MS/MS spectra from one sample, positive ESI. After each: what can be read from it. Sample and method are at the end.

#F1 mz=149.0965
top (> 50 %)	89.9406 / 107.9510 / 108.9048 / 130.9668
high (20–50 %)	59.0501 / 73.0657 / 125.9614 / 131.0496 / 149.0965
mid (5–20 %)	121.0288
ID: The ion is C10H13O+. Another ion of the same compound would help confirm this. Observed at 545 s.

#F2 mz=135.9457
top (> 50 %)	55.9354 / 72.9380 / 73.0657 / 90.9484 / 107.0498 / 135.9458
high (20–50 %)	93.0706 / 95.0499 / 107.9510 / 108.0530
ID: Reads as inorganic or metal-containing ion. Observed at 546 s.

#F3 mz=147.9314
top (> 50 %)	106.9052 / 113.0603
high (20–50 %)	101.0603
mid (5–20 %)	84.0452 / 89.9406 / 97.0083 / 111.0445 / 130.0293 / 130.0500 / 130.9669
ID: No confident match or formula. Observed at 545 s.

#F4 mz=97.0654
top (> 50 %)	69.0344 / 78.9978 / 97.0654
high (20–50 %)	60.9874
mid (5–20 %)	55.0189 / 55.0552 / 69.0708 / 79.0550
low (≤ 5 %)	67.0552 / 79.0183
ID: The ion is C6H9O+. Possibly formed in the source. Observed at 545 s.
Peaks:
97.0654 precursor
79.0550 C6H7+ loss of H2O
69.0708 C5H9+ loss of CO
69.0344 C4H5O+ loss of C2H4
67.0552 C5H7+ loss of CH2O
55.0552 C4H7+ loss of C2H2O
55.0189 C3H3O+ loss of C3H6

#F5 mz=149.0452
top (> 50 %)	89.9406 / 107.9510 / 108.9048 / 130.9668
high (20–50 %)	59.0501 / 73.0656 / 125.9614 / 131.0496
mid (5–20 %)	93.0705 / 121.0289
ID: By mass alone: 73.0656 C4H9O+, 59.0501 C3H7O+. Observed at 544 s.

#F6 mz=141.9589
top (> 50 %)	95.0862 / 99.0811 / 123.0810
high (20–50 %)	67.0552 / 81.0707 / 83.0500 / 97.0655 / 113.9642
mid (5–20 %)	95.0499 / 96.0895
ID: Probably not a sample metabolite as such: iron adduct ion, FeC3H4NO2+. A better scan would help confirm this. Observed at 546 s.

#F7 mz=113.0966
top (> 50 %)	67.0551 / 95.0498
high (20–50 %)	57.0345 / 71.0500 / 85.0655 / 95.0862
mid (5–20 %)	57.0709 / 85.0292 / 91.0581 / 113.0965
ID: C7H13O+; most likely C7H12O as [M+H]+. No structure assigned. Observed at 545 s.
Peaks:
113.0965 precursor
95.0862 C7H11+ loss of H2O
85.0655 C5H9O+ loss of C2H4
71.0500 C4H7O+ loss of C3H6
67.0551 C5H7+ loss of C2H6O
57.0709 C4H9+ loss of C3H4O
57.0345 C3H5O+ loss of C4H8
Possible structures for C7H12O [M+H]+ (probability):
4-Heptenal, CCC=CCCC=O 0.08
1-Hepten-3-one, C=CC(=O)CCCC 0.04
3-ethylpenta-1,4-dien-3-ol, C=CC(O)(C=C)CC 0.04
1,6-Heptadien-4-ol, C=CCC(O)CC=C 0.03
not listed 0.81

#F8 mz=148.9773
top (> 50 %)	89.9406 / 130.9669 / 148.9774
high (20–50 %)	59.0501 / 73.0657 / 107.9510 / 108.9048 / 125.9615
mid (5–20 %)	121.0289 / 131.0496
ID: Probably not a sample metabolite as such: iron adduct ion, FeC2H7NO3+. Observed at 545 s.

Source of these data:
Source given for the study: C57BL/6
Instrument: Q-Exactive
Study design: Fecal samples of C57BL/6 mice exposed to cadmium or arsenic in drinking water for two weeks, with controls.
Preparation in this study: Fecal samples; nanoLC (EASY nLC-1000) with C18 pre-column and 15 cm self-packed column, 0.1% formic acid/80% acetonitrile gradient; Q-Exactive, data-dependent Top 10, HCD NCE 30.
Method: nanoLC Q-Exactive positive DDA
Project: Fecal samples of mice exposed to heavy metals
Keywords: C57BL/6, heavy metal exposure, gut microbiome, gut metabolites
